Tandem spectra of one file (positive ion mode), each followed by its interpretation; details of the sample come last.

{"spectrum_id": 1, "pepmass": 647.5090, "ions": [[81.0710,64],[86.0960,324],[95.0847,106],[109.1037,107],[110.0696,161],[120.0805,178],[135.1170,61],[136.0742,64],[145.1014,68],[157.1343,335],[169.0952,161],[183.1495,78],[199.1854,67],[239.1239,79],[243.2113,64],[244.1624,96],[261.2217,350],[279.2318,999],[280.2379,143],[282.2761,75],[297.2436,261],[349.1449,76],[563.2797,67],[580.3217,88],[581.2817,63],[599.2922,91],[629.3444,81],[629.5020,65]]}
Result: Fragments with one fitting formula: 135.1170 C10H15+, 120.0805 C8H10N+, 95.0847 C7H11+, 86.0960 C5H12N+. Possible markers: 120.0805 (phenylalanine immonium), 86.0960 (leucine or isoleucine immonium). No confident formula. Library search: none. RT = 361 s

{"spectrum_id": 2, "pepmass": 495.3453, "ions": [[95.0846,564,"C7H11+"],[107.0850,265,"C8H11+"],[109.1014,216,"C8H13+"],[121.1007,195,"C9H13+"],[123.1163,180,"C9H15+"],[135.1162,423,"C10H15+"],[147.1161,284,"C11H15+"],[149.1318,368,"C11H17+"],[159.1157,190,"C12H15+"],[161.1307,242],[173.1317,173,"C13H17+"],[175.1461,206],[187.1483,177,"C14H19+"],[189.1635,234,"C14H21+"],[203.1779,180,"C15H23+"],[207.1706,172,"C12H24NaO+"],[219.1741,464,"C15H23O+"],[243.1741,224,"C17H23O+"],[261.1842,999,"C17H25O2+"],[262.1894,185],[287.1994,200,"C19H27O2+"],[289.2156,258,"C19H29O2+"],[301.2153,284,"C20H29O2+ (C10H19NaO2 lost)"],[397.3099,225,"C27H41O2+ (C3H7NaO2 lost)"],[437.3409,437,"C30H45O2+ (H3NaO2 lost)"],[455.3519,825,"C30H47O3+ (HNaO lost)"],[456.3520,284],[495.3441,964,"precursor"]]}
Result: Ion C30H48NaO4+, likely [M+Na]+ of C30H48O4; structure open. RT = 413 s.
Candidates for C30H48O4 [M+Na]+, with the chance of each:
Hederagenin, CC1(C)CCC2(C(=O)O)CCC3(C)C(=CCC4C5(C)CCC(O)C(C)(CO)C5CCC43C)C2C1: 0.06
CC1(C)CC(O)C2(C)CCC3(C)C(=CC(=O)C4C5(C)CCC(O)C(C)(CO)C5CCC43C)C2C1: 0.05
Maslinic acid, CC1(C)CCC2(C(=O)O)CCC3(C)C(=CCC4C5(C)CC(O)C(O)C(C)(C)C5CCC43C)C2C1: 0.04
Corosolic acid, CC1CCC2(C(=O)O)CCC3(C)C(=CCC4C5(C)CC(O)C(O)C(C)(C)C5CCC43C)C2C1C: 0.03
not listed: 0.82

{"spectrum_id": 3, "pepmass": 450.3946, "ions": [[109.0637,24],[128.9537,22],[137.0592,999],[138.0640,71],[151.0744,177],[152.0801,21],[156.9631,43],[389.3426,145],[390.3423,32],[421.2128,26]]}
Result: Tentative formulas, best first: C28H52NO3+ (44% of fragment height). If right, neutral C28H51NO3, [M+H]+. Under C28H52NO3+: fragments: 151.0744 C9H11O2+, 137.0592 C8H9O2+. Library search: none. RT = 456 s

{"spectrum_id": 4, "pepmass": 595.2850, "ions": [[140.0697,49],[176.9930,154],[203.0527,127,"C6H12NaO6+"],[265.0078,355,"C6H11NaO8P+"],[266.0095,104],[279.2346,43],[283.0188,642],[284.0191,54],[295.2277,47],[313.2744,639],[314.2752,160],[353.2684,69,"C21H37O4+"],[357.0594,98],[415.2221,486,"C19H37NaO6P+ (C6H12O6 lost)"],[416.2256,80],[433.2329,247],[434.2309,69],[545.3248,52],[575.3212,71],[577.2610,54],[593.3403,42],[593.4064,82],[595.2828,999,"precursor"]]}
Result: Likely the lipid LPI 16:0 (C25H49O12P, [M+Na]+). RT = 375 s

{"spectrum_id": 5, "pepmass": 439.2781, "ions": [[95.0850,49,"C7H11+"],[110.0204,53,"C3H5NNaO2+"],[119.0839,51],[121.0991,56],[128.0297,118],[133.1017,62],[135.1155,47,"C10H15+"],[145.1011,32,"C11H13+"],[159.1158,56,"C12H15+"],[161.1309,32,"C12H17+"],[163.1483,49,"C12H19+"],[175.1466,50,"C13H19+"],[187.1464,33,"C14H19+"],[189.1618,57],[227.1770,47],[229.1950,34,"C17H25+"],[335.2359,32],[352.2459,358],[353.2528,89],[377.2755,81,"C20H38N2NaO3+ (CH2O3 lost)"],[421.2686,139],[421.3472,38],[423.3195,40],[437.1870,46],[437.2320,56],[439.2767,999,"precursor"]]}
Result: Tentative composition C21H40N2NaO6+. A better scan would help confirm this. RT = 373 s

{"spectrum_id": 6, "pepmass": 573.3066, "ions": [[98.9836,42,"H4O4P+"],[109.0989,21],[123.1193,24],[155.0102,151,"C3H8O5P+"],[173.0191,26],[239.2366,64,"C16H31O+"],[313.2730,999,"C19H37O3+"],[314.2761,256],[315.2482,33],[315.2738,38],[317.0620,26],[335.0742,24],[393.2411,32]]}
Result: Likely the lipid LPI 16:0 (C25H49O12P, [M+H]+). Another ion of the same compound would help confirm this. RT = 375 s

{"spectrum_id": 7, "pepmass": 453.3370, "ions": [[93.0698,203,"C7H9+"],[95.0854,576,"C7H11+"],[107.0840,571,"C8H11+"],[109.1005,250,"C8H13+"],[119.0844,388,"C9H11+"],[121.1013,470,"C9H13+"],[133.1004,296,"C10H13+"],[135.1160,540,"C10H15+"],[147.1169,421,"C11H15+"],[149.1313,695,"C11H17+"],[159.1176,289],[161.1316,355,"C12H17+"],[173.1305,297],[175.1484,249],[177.1616,232],[187.1481,302,"C14H19+"],[189.1632,464,"C14H21+"],[201.1625,504,"C15H21+"],[213.1648,299],[215.1796,190],[259.1703,999],[260.1718,198],[285.1840,302,"C19H25O2+ (C11H20O lost)"],[287.1988,276,"C19H27O2+ (C11H18O lost)"],[299.2021,326],[313.2162,231,"C21H29O2+ (C9H16O lost)"],[435.3234,312,"C30H43O2+ (H2O lost)"],[453.3343,315,"precursor"]]}
Result: The ion is C30H45O3+. RT = 402 s

{"spectrum_id": 8, "pepmass": 417.2964, "ions": [[69.0702,61,"C5H9+"],[93.0678,58],[97.1017,130],[106.0502,541,"C3H8NO3+"],[107.0865,78],[109.1003,50,"C8H13+"],[111.1158,89,"C8H15+"],[116.0348,199],[121.1015,76,"C9H13+"],[123.1170,43,"C9H15+"],[133.0658,42],[135.1154,97,"C10H15+"],[136.1115,42,"C9H14N+"],[145.0604,999,"C5H9N2O3+"],[146.0657,74],[147.1165,46,"C11H15+"],[163.0714,144,"C5H11N2O4+"],[164.0743,63],[219.2078,65],[220.2105,45],[237.2194,447,"C16H29O+ (C5H12N2O5 lost)"],[238.2253,65],[243.2081,49],[255.2105,52,"C19H27+ (C2H14N2O6 lost)"],[266.2473,301,"C17H32NO+ (C4H9NO5 lost)"],[312.2548,71],[381.2767,82],[399.2833,62,"C21H39N2O5+ (H2O lost)"]]}
Result: Tentative composition C21H41N2O6+. A better scan would help confirm this. RT = 373 s.
Candidates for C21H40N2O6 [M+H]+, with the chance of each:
CCCCCCCCCCCCCC(O)CC(=O)NCC(=O)NC(CO)C(=O)O (in silico): 0.09
CC(C)CCCCCCCCCCC(O)CC(=O)NCC(=O)NC(CO)C(=O)O (in silico): 0.04
not listed: 0.87

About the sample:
Organism: Mus musculus
Mass spectrometer: maXis
Sample: material: feces; health: healthy; sex: female; treatment: Salmonella infection; method: C18 reverse phase, positive ESI, Bruker maXis Impact; time: day 15; extract: 50% methanol
Dataset: SEED - Mouse Fecal Samples
